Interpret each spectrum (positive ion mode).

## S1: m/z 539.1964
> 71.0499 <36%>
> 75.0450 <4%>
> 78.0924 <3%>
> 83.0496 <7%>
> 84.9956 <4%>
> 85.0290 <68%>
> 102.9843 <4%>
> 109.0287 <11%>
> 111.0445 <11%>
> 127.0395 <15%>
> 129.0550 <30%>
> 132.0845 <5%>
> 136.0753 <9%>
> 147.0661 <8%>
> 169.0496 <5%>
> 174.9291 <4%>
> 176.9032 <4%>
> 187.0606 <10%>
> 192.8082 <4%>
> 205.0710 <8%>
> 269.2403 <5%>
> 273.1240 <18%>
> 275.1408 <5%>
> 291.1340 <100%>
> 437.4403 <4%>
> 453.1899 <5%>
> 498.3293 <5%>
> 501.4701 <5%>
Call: By mass alone: 169.0496 C8H9O4+, 129.0550 C6H9O3+, 127.0395 C6H7O3+, 111.0445 C6H7O2+, 109.0287 C6H5O2+, 85.0290 C4H5O2+, 83.0496 C5H7O+. It comes off at 3.5 min.

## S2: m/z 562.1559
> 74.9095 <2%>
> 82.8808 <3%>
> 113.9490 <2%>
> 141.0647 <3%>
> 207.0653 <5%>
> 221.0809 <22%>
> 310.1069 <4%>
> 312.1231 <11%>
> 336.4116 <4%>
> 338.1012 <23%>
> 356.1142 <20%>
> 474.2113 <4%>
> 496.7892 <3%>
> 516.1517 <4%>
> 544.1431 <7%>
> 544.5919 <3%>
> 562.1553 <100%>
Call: Best ion formula, uncertain: C26H28NO13+. Confidence 0.82. It comes off at 3.5 min.
Peak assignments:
207.0653 = C11H11O4+
221.0809 = C12H13O4+
310.1069 = C18H16NO4+
312.1231 = C18H18NO4+
356.1142 = C19H18NO6+
516.1517 = C25H26NO11+
562.1553 = precursor

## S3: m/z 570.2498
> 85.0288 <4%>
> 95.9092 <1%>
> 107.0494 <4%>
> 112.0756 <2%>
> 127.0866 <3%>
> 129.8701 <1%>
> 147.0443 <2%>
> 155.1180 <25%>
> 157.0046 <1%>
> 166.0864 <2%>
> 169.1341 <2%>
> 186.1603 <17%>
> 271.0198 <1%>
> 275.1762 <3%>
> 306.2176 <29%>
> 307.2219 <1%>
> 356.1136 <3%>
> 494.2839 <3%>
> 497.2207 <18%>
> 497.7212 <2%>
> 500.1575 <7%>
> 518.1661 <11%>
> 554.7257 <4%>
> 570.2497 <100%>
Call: By mass alone: 169.1341 C9H17N2O+, 155.1180 C8H15N2O+, 127.0866 C6H11N2O+, 112.0756 C6H10NO+, 107.0494 C7H7O+, 85.0288 C4H5O2+. It comes off at 3.6 min.

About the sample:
Species named by the depositors: Viridiplantae
MS platform: Orbitrap Fusion
Setting: botanical garden, adult live plants
Title: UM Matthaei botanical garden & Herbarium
Keywords: Plant peptides
Repository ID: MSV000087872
